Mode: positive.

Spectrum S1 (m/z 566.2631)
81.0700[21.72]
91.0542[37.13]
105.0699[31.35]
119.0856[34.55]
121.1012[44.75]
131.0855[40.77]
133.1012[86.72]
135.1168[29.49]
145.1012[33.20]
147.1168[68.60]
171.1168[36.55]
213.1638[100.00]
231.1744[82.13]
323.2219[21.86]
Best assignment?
Tentatively the lipid SQMG 16:4 (C25H40O11S, [M+NH4]+). Retention 536 s.
Annotated peaks: 323.2219 = C19H31O4+; 231.1744 = C16H23O+; 213.1638 = C16H21+; 171.1168 = C13H15+; 147.1168 = C11H15+; 145.1012 = C11H13+; 135.1168 = C10H15+; 133.1012 = C10H13+; 131.0855 = C10H11+; 121.1012 = C9H13+; 119.0856 = C9H11+; 105.0699 = C8H9+; 91.0542 = C7H7+; 81.0700 = C6H9+

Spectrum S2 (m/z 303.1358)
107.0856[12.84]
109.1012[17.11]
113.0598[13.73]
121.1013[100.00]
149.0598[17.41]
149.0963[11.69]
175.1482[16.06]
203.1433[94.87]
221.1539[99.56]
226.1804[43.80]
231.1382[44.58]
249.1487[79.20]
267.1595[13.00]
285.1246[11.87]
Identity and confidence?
Tentative formulas, best first: C14H24O5P+ (68% of fragment height). Losses from the precursor: H2O to 285.1246, HCl to 267.1595. Low-mass fragments fit 149.0963 C10H13O+, 121.1013 C9H13+, 113.0598 C6H9O2+, 109.1012 C8H13+, 107.0856 C8H11+. Retention 539 s.

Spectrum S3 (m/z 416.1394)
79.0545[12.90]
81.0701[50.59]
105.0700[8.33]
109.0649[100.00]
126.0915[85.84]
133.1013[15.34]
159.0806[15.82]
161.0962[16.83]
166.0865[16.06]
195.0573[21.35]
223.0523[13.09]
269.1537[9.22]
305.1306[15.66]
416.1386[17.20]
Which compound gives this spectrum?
Best ion formula, uncertain: C20H28Cl2NO4+. Retention 542 s.
Annotated peaks: 416.1386 = C20H28Cl2NO4+ precursor; 305.1306 = C18H22ClO2+ loss of C2H6ClNO2; 269.1537 = C18H21O2+ loss of C2H7Cl2NO2; 223.0523 = C12H12ClO2+ loss of C8H16ClNO2; 195.0573 = C11H12ClO+; 166.0865 = C9H12NO2+; 161.0962 = C11H13O+; 159.0806 = C11H11O+; 133.1013 = C10H13+; 126.0915 = C7H12NO+; 109.0649 = C7H9O+; 105.0700 = C8H9+; 81.0701 = C6H9+; 79.0545 = C6H7+

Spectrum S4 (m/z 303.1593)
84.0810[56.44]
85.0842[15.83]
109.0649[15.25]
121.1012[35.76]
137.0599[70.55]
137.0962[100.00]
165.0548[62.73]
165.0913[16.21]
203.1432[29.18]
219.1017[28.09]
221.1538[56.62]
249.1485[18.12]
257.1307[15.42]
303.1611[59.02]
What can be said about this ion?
Low-mass fragments fit 165.0913 C10H13O2+, 137.0962 C9H13O+, 137.0599 C8H9O2+, 121.1012 C9H13+, 109.0649 C7H9O+, 84.0810 C5H10N+. Retention 545 s.

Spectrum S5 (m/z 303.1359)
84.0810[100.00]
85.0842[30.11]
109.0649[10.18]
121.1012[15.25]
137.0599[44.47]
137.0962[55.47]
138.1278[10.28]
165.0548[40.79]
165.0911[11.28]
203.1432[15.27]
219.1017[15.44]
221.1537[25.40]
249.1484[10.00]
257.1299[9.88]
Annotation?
Low-mass fragments fit 165.0911 C10H13O2+, 138.1278 C9H16N+, 137.0962 C9H13O+, 137.0599 C8H9O2+, 121.1012 C9H13+, 109.0649 C7H9O+, 84.0810 C5H10N+. Retention 546 s.

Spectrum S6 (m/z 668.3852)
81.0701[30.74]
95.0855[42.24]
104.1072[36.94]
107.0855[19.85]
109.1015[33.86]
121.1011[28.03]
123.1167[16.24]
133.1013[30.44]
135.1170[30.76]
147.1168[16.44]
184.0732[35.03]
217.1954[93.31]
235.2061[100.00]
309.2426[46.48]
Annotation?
Tentative formulas, best first: C31H58NO14+ (100% of fragment height). Under C31H58NO14+: fragments: 309.2426 C19H33O3+, 235.2061 C16H27O+, 217.1954 C16H25+, 147.1168 C11H15+, 135.1170 C10H15+, 133.1013 C10H13+, 123.1167 C9H15+, 121.1011 C9H13+, 109.1015 C8H13+, 107.0855 C8H11+, 95.0855 C7H11+, 81.0701 C6H9+. Retention 547 s.

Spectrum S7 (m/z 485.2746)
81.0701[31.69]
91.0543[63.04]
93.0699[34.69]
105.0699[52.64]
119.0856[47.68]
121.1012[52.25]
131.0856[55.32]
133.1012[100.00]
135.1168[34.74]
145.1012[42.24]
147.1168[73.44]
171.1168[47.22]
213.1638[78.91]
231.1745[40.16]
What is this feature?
Tentatively the lipid MGMG 16:4 (C25H40O9, [M+H]+). Retention 548 s.
Annotated peaks: 231.1745 = C16H23O+; 213.1638 = C16H21+; 171.1168 = C13H15+; 147.1168 = C11H15+; 145.1012 = C11H13+; 135.1168 = C10H15+; 133.1012 = C10H13+; 131.0856 = C10H11+; 121.1012 = C9H13+; 119.0856 = C9H11+; 105.0699 = C8H9+; 93.0699 = C7H9+; 91.0543 = C7H7+; 81.0701 = C6H9+

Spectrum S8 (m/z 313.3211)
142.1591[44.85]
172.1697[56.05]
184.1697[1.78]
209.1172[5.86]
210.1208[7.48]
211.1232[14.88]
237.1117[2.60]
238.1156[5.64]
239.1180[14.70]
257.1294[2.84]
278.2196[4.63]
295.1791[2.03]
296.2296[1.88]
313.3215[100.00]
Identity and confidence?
Ion C19H41N2O+, likely [M+H]+ of C19H40N2O; structure open. This scan alone may not settle the call. Retention 549 s.
Annotated peaks: 313.3215 = C19H41N2O+ precursor; 172.1697 = C10H22NO+ loss of C9H19N; 142.1591 = C9H20N+ loss of C10H21NO

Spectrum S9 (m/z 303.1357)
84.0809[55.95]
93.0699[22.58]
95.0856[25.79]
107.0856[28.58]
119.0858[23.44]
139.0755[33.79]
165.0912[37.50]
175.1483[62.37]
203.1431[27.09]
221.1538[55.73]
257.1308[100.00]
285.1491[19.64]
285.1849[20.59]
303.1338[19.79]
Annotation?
Losses from the precursor: CH2O2 to 257.1308. Low-mass fragments fit 165.0912 C10H13O2+, 139.0755 C8H11O2+, 119.0858 C9H11+, 107.0856 C8H11+, 95.0856 C7H11+, 93.0699 C7H9+, 84.0809 C5H10N+. Retention 551 s.

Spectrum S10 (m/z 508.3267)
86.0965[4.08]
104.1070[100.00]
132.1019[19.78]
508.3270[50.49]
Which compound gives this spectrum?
[M+H]+ of C28H45NO7; probably CCC=CCC=CCC=CCC=CCC=CCC(=O)OCC(O)COC(OCC[N+](C)(C)C)C(=O)[O-] or a near isomer. Retention 554 s.
Annotated peaks: 508.3270 = C28H46NO7+ precursor; 132.1019 = C6H14NO2+; 104.1070 = C5H14NO+; 86.0965 = C5H12N+
Possible structures for C28H45NO7 [M+H]+ (probability): 0.71 CCC=CCC=CCC=CCC=CCC=CCC(=O)OCC(O)COC(OCC[N+](C)(C)C)C(=O)[O-]; 0.29 something else

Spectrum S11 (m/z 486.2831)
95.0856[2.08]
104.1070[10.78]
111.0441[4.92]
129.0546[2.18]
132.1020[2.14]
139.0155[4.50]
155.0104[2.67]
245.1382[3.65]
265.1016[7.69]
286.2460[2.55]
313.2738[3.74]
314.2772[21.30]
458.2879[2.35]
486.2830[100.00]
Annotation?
Ion C26H41NNaO6+, likely [M+Na]+ of C26H41NO6; structure open. This ion alone may not settle the call. Retention 562 s.
Annotated peaks: 486.2830 = C26H41NNaO6+ precursor; 458.2879 = C25H41NNaO5+ loss of CO; 313.2738 = C19H37O3+ loss of C7H4NNaO3; 245.1382 = C12H21O5+; 132.1020 = C6H14NO2+; 129.0546 = C6H9O3+; 111.0441 = C6H7O2+; 104.1070 = C5H14NO+; 95.0856 = C7H11+

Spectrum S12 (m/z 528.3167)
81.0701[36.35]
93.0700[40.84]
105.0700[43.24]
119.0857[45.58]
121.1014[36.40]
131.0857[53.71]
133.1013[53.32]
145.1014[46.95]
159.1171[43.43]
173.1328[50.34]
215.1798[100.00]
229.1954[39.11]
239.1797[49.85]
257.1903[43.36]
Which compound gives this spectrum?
Best ion formula, uncertain: C27H46NO9+. Retention 570 s.
Annotated peaks: 257.1903 = C18H25O+; 239.1797 = C18H23+; 229.1954 = C17H25+; 215.1798 = C16H23+; 173.1328 = C13H17+; 159.1171 = C12H15+; 145.1014 = C11H13+; 133.1013 = C10H13+; 131.0857 = C10H11+; 121.1014 = C9H13+; 119.0857 = C9H11+; 105.0700 = C8H9+; 93.0700 = C7H9+; 81.0701 = C6H9+

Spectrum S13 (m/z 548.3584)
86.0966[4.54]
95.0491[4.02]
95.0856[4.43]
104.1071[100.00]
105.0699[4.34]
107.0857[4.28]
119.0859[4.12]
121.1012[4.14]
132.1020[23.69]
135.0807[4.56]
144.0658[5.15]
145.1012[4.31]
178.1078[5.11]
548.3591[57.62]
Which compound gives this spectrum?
Best ion formula, uncertain: C31H50NO7+. This ion alone may not settle the call. Retention 573 s.
Annotated peaks: 548.3591 = C31H50NO7+ precursor; 178.1078 = C7H16NO4+; 145.1012 = C11H13+; 144.0658 = C6H10NO3+; 135.0807 = C9H11O+; 132.1020 = C6H14NO2+; 121.1012 = C9H13+; 119.0859 = C9H11+; 107.0857 = C8H11+; 105.0699 = C8H9+; 104.1071 = C5H14NO+; 95.0856 = C7H11+; 95.0491 = C6H7O+; 86.0966 = C5H12N+

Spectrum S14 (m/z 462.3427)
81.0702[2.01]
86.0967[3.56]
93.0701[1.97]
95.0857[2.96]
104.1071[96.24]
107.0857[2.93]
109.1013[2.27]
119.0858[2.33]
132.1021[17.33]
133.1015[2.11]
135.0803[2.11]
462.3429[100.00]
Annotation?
[M+H]+ of C24H47NO7; a weak lead is LDGCC 14:0, CCCCCCCCCCCCCC(=O)OCC(O)COC(OCC[N+](C)(C)C)C(=O)[O-] or something close to it. Retention 574 s.
Annotated peaks: 462.3429 = C24H48NO7+ precursor; 132.1021 = C6H14NO2+; 104.1071 = C5H14NO+
Possible structures for C24H47NO7 [M+H]+ (probability): 0.44 LDGCC 14:0, CCCCCCCCCCCCCC(=O)OCC(O)COC(OCC[N+](C)(C)C)C(=O)[O-]; 0.56 something else

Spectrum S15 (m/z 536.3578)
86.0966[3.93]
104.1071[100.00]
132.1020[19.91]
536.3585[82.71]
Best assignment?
[M+H]+ of C30H49NO7; probably LDGCC 20:5, CCC=CCC=CCC=CCC=CCC=CCCCC(=O)OCC(O)COC(OCC[N+](C)(C)C)C(=O)[O-] or a near isomer. This scan alone may not settle the call. Retention 576 s.
Annotated peaks: 536.3585 = C30H50NO7+ precursor; 132.1020 = C6H14NO2+; 104.1071 = C5H14NO+
Possible structures for C30H49NO7 [M+H]+ (probability): 0.23 LDGCC 20:5, CCC=CCC=CCC=CCC=CCC=CCCCC(=O)OCC(O)COC(OCC[N+](C)(C)C)C(=O)[O-]; 0.77 something else

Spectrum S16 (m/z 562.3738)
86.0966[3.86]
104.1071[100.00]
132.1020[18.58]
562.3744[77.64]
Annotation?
Best ion formula, uncertain: C32H52NO7+. Retention 589 s.
Annotated peaks: 562.3744 = C32H52NO7+ precursor; 132.1020 = C6H14NO2+; 104.1071 = C5H14NO+

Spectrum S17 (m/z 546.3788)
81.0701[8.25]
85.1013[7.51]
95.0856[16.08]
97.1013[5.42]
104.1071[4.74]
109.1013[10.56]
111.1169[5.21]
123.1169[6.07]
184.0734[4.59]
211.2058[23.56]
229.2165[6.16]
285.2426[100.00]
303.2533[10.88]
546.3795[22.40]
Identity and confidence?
The ion is C32H52NO6+. This scan alone may not settle the call. Retention 592 s.
Annotated peaks: 546.3795 = C32H52NO6+ precursor; 303.2533 = C17H35O4+; 285.2426 = C17H33O3+; 229.2165 = C14H29O2+; 211.2058 = C14H27O+; 123.1169 = C9H15+; 111.1169 = C8H15+; 109.1013 = C8H13+; 104.1071 = C5H14NO+; 97.1013 = C7H13+; 95.0856 = C7H11+; 85.1013 = C6H13+; 81.0701 = C6H9+

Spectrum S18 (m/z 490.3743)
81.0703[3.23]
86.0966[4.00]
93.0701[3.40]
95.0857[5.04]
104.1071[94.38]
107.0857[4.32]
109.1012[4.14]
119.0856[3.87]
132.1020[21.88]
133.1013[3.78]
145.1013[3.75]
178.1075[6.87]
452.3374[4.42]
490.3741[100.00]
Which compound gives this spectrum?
[M+H]+ of C26H51NO7; probably LDGCC 16:0, CCCCCCCCCCCCCCCC(=O)OCC(O)COC(OCC[N+](C)(C)C)C(=O)[O-] or a near isomer. Retention 593 s.
Annotated peaks: 490.3741 = C26H52NO7+ precursor; 178.1075 = C7H16NO4+; 133.1013 = C10H13+; 132.1020 = C6H14NO2+; 119.0856 = C9H11+; 109.1012 = C8H13+; 107.0857 = C8H11+; 104.1071 = C5H14NO+; 95.0857 = C7H11+; 86.0966 = C5H12N+
Possible structures for C26H51NO7 [M+H]+ (probability): 0.77 LDGCC 16:0, CCCCCCCCCCCCCCCC(=O)OCC(O)COC(OCC[N+](C)(C)C)C(=O)[O-]; 0.23 something else

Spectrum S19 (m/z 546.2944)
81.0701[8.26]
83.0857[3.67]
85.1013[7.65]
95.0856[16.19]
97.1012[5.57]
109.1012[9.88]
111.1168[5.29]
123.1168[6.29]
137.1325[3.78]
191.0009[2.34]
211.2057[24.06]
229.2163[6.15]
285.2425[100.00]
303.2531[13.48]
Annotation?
Tentatively the lipid SQMG 14:0 (C23H44O11S, [M+NH4]+). Retention 599 s.
Annotated peaks: 303.2531 = C17H35O4+; 285.2425 = C17H33O3+; 229.2163 = C14H29O2+; 211.2057 = C14H27O+; 123.1168 = C9H15+; 111.1168 = C8H15+; 109.1012 = C8H13+; 97.1012 = C7H13+; 95.0856 = C7H11+; 85.1013 = C6H13+; 81.0701 = C6H9+

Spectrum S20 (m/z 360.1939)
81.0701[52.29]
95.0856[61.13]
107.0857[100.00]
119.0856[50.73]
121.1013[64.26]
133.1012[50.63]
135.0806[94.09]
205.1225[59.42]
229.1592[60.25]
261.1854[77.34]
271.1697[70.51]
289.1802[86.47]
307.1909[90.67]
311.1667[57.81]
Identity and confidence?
Best ion formula, uncertain: C18H31ClNO4+. This scan alone may not settle the call. Retention 605 s.
Annotated peaks: 261.1854 = C17H25O2+ loss of CH6ClNO2; 229.1592 = C16H21O+ loss of C2H10ClNO3; 135.0806 = C9H11O+; 133.1012 = C10H13+; 121.1013 = C9H13+; 119.0856 = C9H11+; 107.0857 = C8H11+; 95.0856 = C7H11+; 81.0701 = C6H9+

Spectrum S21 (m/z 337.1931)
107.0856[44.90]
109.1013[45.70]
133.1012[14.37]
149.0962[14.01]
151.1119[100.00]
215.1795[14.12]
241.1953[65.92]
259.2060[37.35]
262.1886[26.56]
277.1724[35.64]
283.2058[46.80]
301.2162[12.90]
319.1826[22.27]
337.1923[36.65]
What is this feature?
Tentative formulas, best first: C20H30ClO2+ (88% of fragment height). Losses from the precursor: H2O to 319.1826, HCl to 301.2162, C2H4O2 to 277.1724. Low-mass fragments fit 151.1119 C10H15O+, 149.0962 C10H13O+, 133.1012 C10H13+, 109.1013 C8H13+, 107.0856 C8H11+. Retention 619 s.

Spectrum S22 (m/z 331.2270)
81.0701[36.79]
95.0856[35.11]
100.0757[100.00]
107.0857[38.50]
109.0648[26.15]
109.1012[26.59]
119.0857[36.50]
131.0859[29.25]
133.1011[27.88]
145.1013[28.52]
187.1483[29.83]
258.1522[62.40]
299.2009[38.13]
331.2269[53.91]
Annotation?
The ion is C21H31O3+. Retention 629 s.
Annotated peaks: 331.2269 = C21H31O3+ precursor; 299.2009 = C20H27O2+ loss of CH4O; 187.1483 = C14H19+ loss of C7H12O3; 145.1013 = C11H13+ loss of C10H18O3; 133.1011 = C10H13+ loss of C11H18O3; 131.0859 = C10H11+; 119.0857 = C9H11+; 109.1012 = C8H13+; 109.0648 = C7H9O+; 107.0857 = C8H11+; 95.0856 = C7H11+; 81.0701 = C6H9+

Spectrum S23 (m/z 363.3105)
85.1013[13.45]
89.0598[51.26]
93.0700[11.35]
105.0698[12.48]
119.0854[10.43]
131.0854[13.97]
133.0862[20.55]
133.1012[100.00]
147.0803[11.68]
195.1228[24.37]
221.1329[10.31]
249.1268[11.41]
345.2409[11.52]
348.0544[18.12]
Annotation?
[M+H]+ of C20H42O5; probably 3,6,9,12-Tetraoxatetracosan-1-ol, CCCCCCCCCCCCOCCOCCOCCOCCO or a near isomer. Retention 643 s.
Annotated peaks: 195.1228 = C8H19O5+ loss of C12H24; 133.1012 = C10H13+; 131.0854 = C10H11+; 119.0854 = C9H11+; 105.0698 = C8H9+; 93.0700 = C7H9+; 85.1013 = C6H13+
Possible structures for C20H42O5 [M+H]+ (probability): 0.22 3,6,9,12-Tetraoxatetracosan-1-ol, CCCCCCCCCCCCOCCOCCOCCOCCO; 0.78 something else

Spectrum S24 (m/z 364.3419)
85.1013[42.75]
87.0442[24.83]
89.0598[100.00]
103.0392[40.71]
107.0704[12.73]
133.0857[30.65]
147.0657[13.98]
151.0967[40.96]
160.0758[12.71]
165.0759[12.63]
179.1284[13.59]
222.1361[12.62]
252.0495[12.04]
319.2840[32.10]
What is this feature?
Ion C20H46NO4+, likely [M+NH4]+ of C20H42O4; structure open. Retention 646 s.
Annotated peaks: 319.2840 = C18H39O4+ loss of C2H7N; 179.1284 = C8H19O4+ loss of C12H27N; 151.0967 = C6H15O4+; 107.0704 = C4H11O3+; 103.0392 = C4H7O3+; 87.0442 = C4H7O2+; 85.1013 = C6H13+
Possible structures for C20H42O4 [M+NH4]+ (probability): 0.45 2-[2-(2-tetradecoxyethoxy)ethoxy]ethanol, CCCCCCCCCCCCCCOCCOCCOCCO; 0.55 something else

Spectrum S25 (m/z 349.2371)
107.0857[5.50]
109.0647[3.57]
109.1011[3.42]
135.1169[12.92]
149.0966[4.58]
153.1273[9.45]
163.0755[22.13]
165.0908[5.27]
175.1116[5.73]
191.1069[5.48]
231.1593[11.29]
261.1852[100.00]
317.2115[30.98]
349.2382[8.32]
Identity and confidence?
Ion C21H33O4+, likely [M+H]+ of C21H32O4; structure open. Retention 650 s.
Annotated peaks: 349.2382 = C21H33O4+ precursor; 317.2115 = C20H29O3+ loss of CH4O; 261.1852 = C17H25O2+ loss of C4H8O2; 231.1593 = C12H23O4+ loss of C9H10; 191.1069 = C12H15O2+ loss of C9H18O2; 175.1116 = C12H15O+ loss of C9H18O3; 165.0908 = C10H13O2+ loss of C11H20O2; 163.0755 = C10H11O2+ loss of C11H22O2; 153.1273 = C10H17O+ loss of C11H16O3; 149.0966 = C10H13O+; 135.1169 = C10H15+; 107.0857 = C8H11+

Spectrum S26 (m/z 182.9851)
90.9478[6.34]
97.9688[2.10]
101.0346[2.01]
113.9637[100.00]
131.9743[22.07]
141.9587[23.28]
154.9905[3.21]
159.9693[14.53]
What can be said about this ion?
Likely inorganic or metal-containing ion. Retention 723 s.

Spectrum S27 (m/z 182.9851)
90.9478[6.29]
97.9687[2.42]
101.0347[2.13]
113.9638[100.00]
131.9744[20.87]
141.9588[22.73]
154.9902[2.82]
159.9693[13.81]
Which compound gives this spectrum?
Likely inorganic or metal-containing ion. Retention 740 s.

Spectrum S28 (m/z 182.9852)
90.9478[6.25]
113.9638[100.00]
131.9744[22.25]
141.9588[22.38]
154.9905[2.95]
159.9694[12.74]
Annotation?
Likely inorganic or metal-containing ion. Retention 747 s.

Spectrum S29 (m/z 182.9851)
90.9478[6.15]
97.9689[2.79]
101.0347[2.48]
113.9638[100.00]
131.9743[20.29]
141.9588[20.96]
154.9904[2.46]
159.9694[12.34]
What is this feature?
Likely inorganic or metal-containing ion. Retention 752 s.

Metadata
Source given for the study: Ocean Environmental Samples
Mass spectrometer: Q Exactive
Study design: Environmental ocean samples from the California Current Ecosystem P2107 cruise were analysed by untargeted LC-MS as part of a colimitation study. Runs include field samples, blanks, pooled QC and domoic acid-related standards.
Method: Q Exactive
Title: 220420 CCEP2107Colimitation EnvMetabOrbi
